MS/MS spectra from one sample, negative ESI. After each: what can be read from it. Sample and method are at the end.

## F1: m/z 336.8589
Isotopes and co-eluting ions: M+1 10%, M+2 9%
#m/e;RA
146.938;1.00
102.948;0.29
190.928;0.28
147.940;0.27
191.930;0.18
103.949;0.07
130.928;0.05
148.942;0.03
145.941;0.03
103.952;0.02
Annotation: Reads as inorganic or metal-containing ion. Confidence 0.80. Elutes at 5 s. Energy setting: 20.

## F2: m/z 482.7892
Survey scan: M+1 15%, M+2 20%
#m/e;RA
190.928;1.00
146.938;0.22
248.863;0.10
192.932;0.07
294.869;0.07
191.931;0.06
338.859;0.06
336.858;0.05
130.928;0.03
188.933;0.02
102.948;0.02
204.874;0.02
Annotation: Reads as inorganic or metal-containing ion. Confidence 0.80. Elutes at 6 s. Energy setting: 20.

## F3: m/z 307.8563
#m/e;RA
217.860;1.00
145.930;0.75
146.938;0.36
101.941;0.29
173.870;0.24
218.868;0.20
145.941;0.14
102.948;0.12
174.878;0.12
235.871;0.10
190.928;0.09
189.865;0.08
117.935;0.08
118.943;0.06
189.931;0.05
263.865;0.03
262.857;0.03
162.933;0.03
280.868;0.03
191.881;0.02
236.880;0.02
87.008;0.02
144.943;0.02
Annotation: Reads as inorganic or metal-containing ion. Confidence 0.80. Elutes at 6 s. Energy setting: 20.

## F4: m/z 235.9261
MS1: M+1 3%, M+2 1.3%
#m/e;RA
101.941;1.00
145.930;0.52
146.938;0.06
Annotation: Reads as inorganic or metal-containing ion. Confidence 0.80. Elutes at 7 s. Energy setting: 20.

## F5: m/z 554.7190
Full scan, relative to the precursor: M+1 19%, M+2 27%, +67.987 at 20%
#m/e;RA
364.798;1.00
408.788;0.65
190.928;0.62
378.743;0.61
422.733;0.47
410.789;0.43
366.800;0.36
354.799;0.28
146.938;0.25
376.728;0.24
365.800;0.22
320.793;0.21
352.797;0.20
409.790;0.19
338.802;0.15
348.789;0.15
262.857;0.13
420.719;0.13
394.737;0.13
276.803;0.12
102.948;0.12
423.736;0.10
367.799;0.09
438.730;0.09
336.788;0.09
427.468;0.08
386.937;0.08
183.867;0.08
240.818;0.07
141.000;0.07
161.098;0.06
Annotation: Reads as inorganic or metal-containing ion. Confidence 0.80. Elutes at 8 s. Energy setting: 20.

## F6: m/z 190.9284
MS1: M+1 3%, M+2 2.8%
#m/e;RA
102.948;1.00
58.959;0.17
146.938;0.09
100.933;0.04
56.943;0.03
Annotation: Reads as inorganic or metal-containing ion. Confidence 0.80. Elutes at 9 s. Energy setting: 20.

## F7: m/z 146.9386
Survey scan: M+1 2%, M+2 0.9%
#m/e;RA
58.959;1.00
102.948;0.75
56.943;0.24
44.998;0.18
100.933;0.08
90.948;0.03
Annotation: Reads as inorganic or metal-containing ion. Confidence 0.80. Elutes at 9 s. Energy setting: 20.

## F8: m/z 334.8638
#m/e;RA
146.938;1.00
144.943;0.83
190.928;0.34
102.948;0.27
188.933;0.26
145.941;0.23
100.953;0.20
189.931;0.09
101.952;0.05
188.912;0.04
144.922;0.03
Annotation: Reads as inorganic or metal-containing ion. Confidence 0.80. Elutes at 9 s. Energy setting: 20.

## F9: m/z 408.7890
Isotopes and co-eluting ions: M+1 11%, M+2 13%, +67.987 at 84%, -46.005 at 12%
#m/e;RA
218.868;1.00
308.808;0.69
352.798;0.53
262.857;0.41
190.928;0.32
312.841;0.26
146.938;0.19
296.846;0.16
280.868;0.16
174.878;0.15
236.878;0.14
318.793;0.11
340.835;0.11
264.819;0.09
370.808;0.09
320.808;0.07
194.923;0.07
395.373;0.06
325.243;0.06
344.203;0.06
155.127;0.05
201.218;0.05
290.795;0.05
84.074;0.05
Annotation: Reads as inorganic or metal-containing ion. Confidence 0.80. Elutes at 10 s. Energy setting: 20.

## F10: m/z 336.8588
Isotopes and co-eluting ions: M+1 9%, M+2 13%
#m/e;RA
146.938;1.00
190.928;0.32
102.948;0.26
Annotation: Reads as inorganic or metal-containing ion. Confidence 0.80. Elutes at 10 s. Energy setting: 20.

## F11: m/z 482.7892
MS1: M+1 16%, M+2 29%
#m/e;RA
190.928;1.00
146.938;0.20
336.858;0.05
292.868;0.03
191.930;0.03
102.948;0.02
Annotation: Reads as inorganic or metal-containing ion. Confidence 0.80. Elutes at 10 s. Energy setting: 20.

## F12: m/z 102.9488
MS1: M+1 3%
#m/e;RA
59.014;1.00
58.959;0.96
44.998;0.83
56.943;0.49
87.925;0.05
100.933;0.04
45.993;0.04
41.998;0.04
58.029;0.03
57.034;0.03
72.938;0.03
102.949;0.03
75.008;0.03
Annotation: Mass differences fit CO2 to 58.959, CH2O2 to 56.943. No formula scored well. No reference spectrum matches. Elutes at 10 s. Energy setting: 20.

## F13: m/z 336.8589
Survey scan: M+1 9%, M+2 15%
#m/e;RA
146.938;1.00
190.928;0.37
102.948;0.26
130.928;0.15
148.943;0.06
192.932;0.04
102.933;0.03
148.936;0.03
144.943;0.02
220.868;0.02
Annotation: Reads as inorganic or metal-containing ion. Confidence 0.80. Elutes at 11 s. Energy setting: 20.

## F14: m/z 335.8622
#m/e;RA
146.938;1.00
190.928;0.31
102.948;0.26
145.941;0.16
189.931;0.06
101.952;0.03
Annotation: Reads as inorganic or metal-containing ion. Confidence 0.80. Elutes at 11 s. Energy setting: 20.

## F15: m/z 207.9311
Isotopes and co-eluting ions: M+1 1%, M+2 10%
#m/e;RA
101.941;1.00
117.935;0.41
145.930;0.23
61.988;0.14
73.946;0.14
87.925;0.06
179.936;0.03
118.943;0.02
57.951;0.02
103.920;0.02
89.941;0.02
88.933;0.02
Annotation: Reads as inorganic or metal-containing ion. Confidence 0.80. Elutes at 11 s. Energy setting: 20.

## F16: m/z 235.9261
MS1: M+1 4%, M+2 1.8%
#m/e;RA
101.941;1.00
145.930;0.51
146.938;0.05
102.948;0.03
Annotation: Reads as inorganic or metal-containing ion. Confidence 0.80. Elutes at 11 s. Energy setting: 20.

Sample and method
Organism: Homo sapiens
MS platform: Thermo Orbitrap Fusion Lumos Tribrid
Preparation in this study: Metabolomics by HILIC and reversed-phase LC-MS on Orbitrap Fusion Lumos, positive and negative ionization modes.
Method: reversed-phase negative mode
Material: CAR-T cells
Health: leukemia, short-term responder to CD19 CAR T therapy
Treatment: untreated control
Run details: outcome: Short term responders
Title: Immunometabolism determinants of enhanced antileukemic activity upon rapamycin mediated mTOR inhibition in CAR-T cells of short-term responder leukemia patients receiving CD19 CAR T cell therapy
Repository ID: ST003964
